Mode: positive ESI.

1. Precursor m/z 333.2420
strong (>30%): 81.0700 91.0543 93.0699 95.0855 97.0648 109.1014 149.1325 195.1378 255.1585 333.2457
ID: Small ions: 149.1325 C11H17+, 109.1014 C8H13+, 95.0855 C7H11+, 93.0699 C7H9+, 91.0543 C7H7+, 81.0700 C6H9+. RT = 4.7 min

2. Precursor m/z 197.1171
strong (>30%): 95.0855 [C7H11+] 174.9849 197.1168 [precursor]
medium (5-30%): 56.9652 57.0703 [C4H9+] 67.0545 [C5H7+] 81.0700 [C6H9+] 109.1012 [C8H13+] 116.9858 151.1482
ID: Likely formula C11H16O3 ([M+H]+, ion C11H17O3+). Confidence 0.99. RT = 5.0 min

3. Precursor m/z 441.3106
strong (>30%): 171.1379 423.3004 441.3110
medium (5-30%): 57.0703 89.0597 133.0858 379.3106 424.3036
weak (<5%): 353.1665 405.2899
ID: Mass differences fit H2O to 423.3004. Small ions: 89.0597 C4H9O2+, 57.0703 C4H9+. RT = 5.3 min

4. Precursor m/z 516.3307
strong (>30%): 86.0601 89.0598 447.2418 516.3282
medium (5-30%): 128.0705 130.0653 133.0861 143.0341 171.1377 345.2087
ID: Small ions: 130.0653 C9H8N+, 89.0598 C4H9O2+, 86.0601 C4H8NO+. RT = 5.3 min

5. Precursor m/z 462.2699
strong (>30%): 147.1168 [C11H15+] 187.1481 [C14H19+] 205.1587 [C14H21O+] 265.1794 [C16H25O3+] 325.2006 [C18H29O5+] 374.1389 375.1333 391.1460 392.1494 393.1445
ID: Likely formula C22H36O9 ([M+NH4]+, ion C22H40NO9+). Confidence 0.91. RT = 5.4 min

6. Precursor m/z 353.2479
strong (>30%): 185.1535 [C11H21O2+] 353.2476 [precursor]
medium (5-30%): 93.0698 [C7H9+] 119.0855 [C9H11+] 133.1009 145.1012 [C11H13+] 186.1568 211.1487 [C16H19+] 307.2408 [C23H31+] 335.2364 [C24H31O+]
ID: Ion formula C24H33O2+; adduct and structure open. This scan alone may not settle the call. Confidence 0.96. RT = 5.5 min

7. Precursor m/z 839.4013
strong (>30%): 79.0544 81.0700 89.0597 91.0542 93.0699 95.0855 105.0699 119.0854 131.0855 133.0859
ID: Small ions: 131.0855 C10H11+, 119.0854 C9H11+, 105.0699 C8H9+, 95.0855 C7H11+, 93.0699 C7H9+, 91.0542 C7H7+, 89.0597 C4H9O2+, 81.0700 C6H9+, 79.0544 C6H7+. RT = 6.3 min

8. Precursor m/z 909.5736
strong (>30%): 87.0442 [C4H7O2+] 89.0598 [C4H9O2+] 131.0856 [C10H11+] 133.0859
medium (5-30%): 67.0546 [C5H7+] 79.0544 [C6H7+] 91.0542 [C7H7+] 93.0698 [C7H9+] 95.0854 [C7H11+] 105.0699 [C8H9+]
ID: Likely formula C44H86O17 ([M+Na]+, ion C44H86NaO17+). This ion alone may not settle the call. Confidence 0.87. RT = 7.3 min

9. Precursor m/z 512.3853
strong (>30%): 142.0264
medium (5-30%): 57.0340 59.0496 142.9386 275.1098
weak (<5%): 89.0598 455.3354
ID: Small ions: 59.0496 C3H7O+, 57.0340 C3H5O+. RT = 7.9 min

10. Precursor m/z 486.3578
strong (>30%): 89.0598 297.2785 [C19H37O2+] 486.3559 [precursor]
medium (5-30%): 57.0703 [C4H9+] 71.0858 [C5H11+] 84.0810 [C5H10N+] 133.0854 161.1326 [C12H17+] 298.2816 357.2797 [C24H37O2+]
ID: Tentative composition C30H48NO4+. Confidence 0.76. RT = 8.1 min

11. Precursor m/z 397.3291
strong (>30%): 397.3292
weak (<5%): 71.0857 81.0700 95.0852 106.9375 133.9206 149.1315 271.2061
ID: Ion formula C22H46NaO4+; adduct and structure open. This ion alone may not settle the call. RT = 8.5 min

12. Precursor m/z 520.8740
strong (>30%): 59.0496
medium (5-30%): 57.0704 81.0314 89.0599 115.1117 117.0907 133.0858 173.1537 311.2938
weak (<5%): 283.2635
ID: Small ions: 89.0599 C4H9O2+, 59.0496 C3H7O+, 57.0704 C4H9+. RT = 8.6 min

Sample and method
Organism: Homo sapiens
Acquired on: Q Exactive
Study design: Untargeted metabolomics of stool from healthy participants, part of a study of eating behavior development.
Extract: ethanol-water (9:1)
Material: stool
Clinical group: healthy
Method: C18 RP-UHPLC, Q Exactive, positive mode
Study: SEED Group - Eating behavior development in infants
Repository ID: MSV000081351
